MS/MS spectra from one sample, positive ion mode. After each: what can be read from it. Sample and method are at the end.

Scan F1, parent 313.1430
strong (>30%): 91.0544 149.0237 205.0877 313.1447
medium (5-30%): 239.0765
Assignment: [M+H]+ of C19H20O4; probably Benzyl butyl phthalate, CCCCOC(=O)c1ccccc1C(=O)OCc1ccccc1 or a near isomer. Class: Benzene and substituted derivatives. Confidence 0.81. RT 5.1 min.
Ranked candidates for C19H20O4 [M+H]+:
  Benzyl butyl phthalate, CCCCOC(=O)c1ccccc1C(=O)OCc1ccccc1, p=45%
  something else, p=55%
Peak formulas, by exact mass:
  m/z 91.0544 C7H7+
  m/z 149.0237 C8H5O3+ (C11H16O lost)
  m/z 313.1447 precursor

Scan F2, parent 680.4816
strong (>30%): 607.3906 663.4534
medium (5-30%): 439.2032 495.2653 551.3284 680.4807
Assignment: Likely Tris(2,4-di-tert-butylphenyl)phosphate, CC(C)(C)c1ccc(OP(=O)(Oc2ccc(C(C)(C)C)cc2C(C)(C)C)Oc2ccc(C(C)(C)C)cc2C(C)(C)C)c(C(C)(C)C)c1 (C42H63O4P, [M+NH4]+). Confidence 0.73. RT 7.5 min.
Ranked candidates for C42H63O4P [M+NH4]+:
  Tris(2,4-di-tert-butylphenyl)phosphate, CC(C)(C)c1ccc(OP(=O)(Oc2ccc(C(C)(C)C)cc2C(C)(C)C)Oc2ccc(C(C)(C)C)cc2C(C)(C)C)c(C(C)(C)C)c1, p=73%
  tris(3,5-ditert-butylphenyl) phosphate, CC(C)(C)c1cc(OP(=O)(Oc2cc(C(C)(C)C)cc(C(C)(C)C)c2)Oc2cc(C(C)(C)C)cc(C(C)(C)C)c2)cc(C(C)(C)C)c1, p=4%
  something else, p=23%
Peak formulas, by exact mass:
  m/z 439.2032 C26H32O4P+
  m/z 495.2653 C30H40O4P+ (C12H27N lost)
  m/z 551.3284 C34H48O4P+ (C8H19N lost)
  m/z 607.3906 C38H56O4P+ (C4H11N lost)
  m/z 663.4534 C42H64O4P+ (NH3 lost)
  m/z 680.4807 precursor

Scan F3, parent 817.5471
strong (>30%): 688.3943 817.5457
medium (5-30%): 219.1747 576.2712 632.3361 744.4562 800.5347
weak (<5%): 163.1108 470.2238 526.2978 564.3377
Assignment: Best ion formula, uncertain: C48H73N4O7+. A better scan would help confirm this. Confidence 0.69. RT 5.1 min.
Peak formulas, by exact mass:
  m/z 163.1108 C11H15O+
  m/z 219.1747 C15H23O+
  m/z 526.2978 C34H40NO4+
  m/z 576.2712 C32H38N3O7+
  m/z 632.3361 C36H46N3O7+ (C12H27N lost)
  m/z 688.3943 C40H54N3O7+ (C8H19N lost)
  m/z 744.4562 C44H62N3O7+ (C4H11N lost)
  m/z 817.5457 precursor

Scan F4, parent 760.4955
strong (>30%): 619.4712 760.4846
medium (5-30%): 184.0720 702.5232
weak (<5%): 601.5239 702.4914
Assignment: Best ion formula, uncertain: C43H71NO8P+. Confidence 0.87. RT 5.2 min.
Peak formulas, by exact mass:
  m/z 184.0720 C5H15NO4P+
  m/z 619.4712 C41H63O4+ (C2H8NO4P lost)
  m/z 760.4846 precursor

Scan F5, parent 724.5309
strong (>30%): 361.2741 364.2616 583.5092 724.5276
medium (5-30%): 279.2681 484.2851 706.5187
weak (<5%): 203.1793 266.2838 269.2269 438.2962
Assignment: A weak lead: PE O-36:5, C41H74NO7P, [M+H]+. Confidence 0.59. RT 6.7 min.
Peak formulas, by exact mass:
  m/z 203.1793 C15H23+
  m/z 266.2838 C18H36N+
  m/z 269.2269 C20H29+
  m/z 279.2681 C19H35O+
  m/z 361.2741 C23H37O3+
  m/z 583.5092 C39H67O3+ (C2H8NO4P lost)
  m/z 706.5187 C41H73NO6P+ (H2O lost)
  m/z 724.5276 precursor

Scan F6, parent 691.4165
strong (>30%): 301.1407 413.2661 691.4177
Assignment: Best ion formula, uncertain: C40H60NaO8+. A better scan would help confirm this. Confidence 0.77. RT 11.4 min.
Peak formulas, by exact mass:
  m/z 301.1407 C16H22NaO4+
  m/z 691.4177 precursor

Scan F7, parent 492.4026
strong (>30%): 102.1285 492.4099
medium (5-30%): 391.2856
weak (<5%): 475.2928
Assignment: Small ions: 102.1285 C6H16N+. Tentative formulas, best first: C30H54NO4+ (score 0.29, explains 76%). RT 8.3 min.

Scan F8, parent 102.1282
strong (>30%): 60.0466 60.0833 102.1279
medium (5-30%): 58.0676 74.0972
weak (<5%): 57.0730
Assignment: Best ion formula, uncertain: C6H16N+. RT 11.3 min.

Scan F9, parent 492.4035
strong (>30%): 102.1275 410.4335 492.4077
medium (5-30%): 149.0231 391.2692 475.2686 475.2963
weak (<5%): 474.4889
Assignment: Best ion formula, uncertain: C30H54NO4+. A better scan would help confirm this. Confidence 0.79. RT 7.9 min.
Peak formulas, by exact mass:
  m/z 149.0231 C8H5O3+
  m/z 492.4077 precursor

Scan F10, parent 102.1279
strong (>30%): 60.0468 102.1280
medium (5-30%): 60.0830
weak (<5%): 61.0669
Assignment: Best ion formula, uncertain: C6H16N+. RT 7.1 min.

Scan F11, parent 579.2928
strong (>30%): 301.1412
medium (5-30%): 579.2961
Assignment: Best ion formula, uncertain: C32H44NaO8+. A better scan would help confirm this. Confidence 0.80. RT 10.7 min.
Peak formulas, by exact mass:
  m/z 301.1412 C16H22NaO4+
  m/z 579.2961 precursor

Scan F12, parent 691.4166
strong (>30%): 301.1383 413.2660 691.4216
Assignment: Best ion formula, uncertain: C40H60NaO8+. A better scan would help confirm this. Confidence 0.85. RT 11.0 min.

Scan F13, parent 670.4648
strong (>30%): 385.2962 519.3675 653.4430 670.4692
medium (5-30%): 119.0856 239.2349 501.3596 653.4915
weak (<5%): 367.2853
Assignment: Best ion formula, uncertain: C40H64NO7+. Confidence 0.62. RT 5.1 min.
Peak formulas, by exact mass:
  m/z 119.0856 C9H11+
  m/z 367.2853 C22H39O4+
  m/z 385.2962 C22H41O5+
  m/z 501.3596 C31H49O5+ (C9H15NO2 lost)
  m/z 519.3675 C31H51O6+ (C9H13NO lost)
  m/z 653.4430 C40H61O7+ (NH3 lost)
  m/z 670.4692 precursor

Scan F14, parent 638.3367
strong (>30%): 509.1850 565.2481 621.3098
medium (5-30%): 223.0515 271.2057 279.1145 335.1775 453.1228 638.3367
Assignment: Best ion formula, uncertain: C33H54NO7P2+. Confidence 0.59. RT 4.8 min.
Ranked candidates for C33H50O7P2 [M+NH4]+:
  CC(C)(C)c1ccc(OP2OCC3(CO2)COP(=O)(Oc2ccc(C(C)(C)C)cc2C(C)(C)C)OC3)c(C(C)(C)C)c1, p=39%
  something else, p=61%
Peak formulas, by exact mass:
  m/z 223.0515 C11H12O3P+
  m/z 271.2057 C19H27O+
  m/z 279.1145 C15H20O3P+
  m/z 453.1228 C21H27O7P2+ (C12H27N lost)
  m/z 509.1850 C25H35O7P2+ (C8H19N lost)
  m/z 565.2481 C29H43O7P2+ (C4H11N lost)
  m/z 621.3098 C33H51O7P2+ (NH3 lost)
  m/z 638.3367 precursor

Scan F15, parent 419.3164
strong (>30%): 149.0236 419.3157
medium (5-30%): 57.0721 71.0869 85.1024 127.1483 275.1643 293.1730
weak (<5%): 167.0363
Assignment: [M+H]+ of C26H42O4; probably Diisononyl phthalate, CC(C)CCCCCCOC(=O)c1ccccc1C(=O)OCCCCCCC(C)C or a near isomer. Class: Benzene and substituted derivatives. Confidence 0.76. RT 4.7 min.
Ranked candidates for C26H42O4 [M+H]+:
  Diisononyl phthalate, CC(C)CCCCCCOC(=O)c1ccccc1C(=O)OCCCCCCC(C)C, p=76%
  Bis(3,5,5-trimethylhexyl) phthalate, CC(CCOC(=O)c1ccccc1C(=O)OCCC(C)CC(C)(C)C)CC(C)(C)C, p=8%
  something else, p=16%
Peak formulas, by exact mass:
  m/z 127.1483 C9H19+
  m/z 149.0236 C8H5O3+
  m/z 275.1643 C17H23O3+ (C9H20O lost)
  m/z 293.1730 C17H25O4+ (C9H18 lost)
  m/z 419.3157 precursor

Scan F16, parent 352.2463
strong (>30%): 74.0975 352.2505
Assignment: The ion is C20H34NO4+. A better scan would help confirm this. RT 8.3 min.

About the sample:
Species: Mus musculus
Sample: method: positive mode; genotype: wild type; material: tibialis anterior skeletal muscle
Dataset: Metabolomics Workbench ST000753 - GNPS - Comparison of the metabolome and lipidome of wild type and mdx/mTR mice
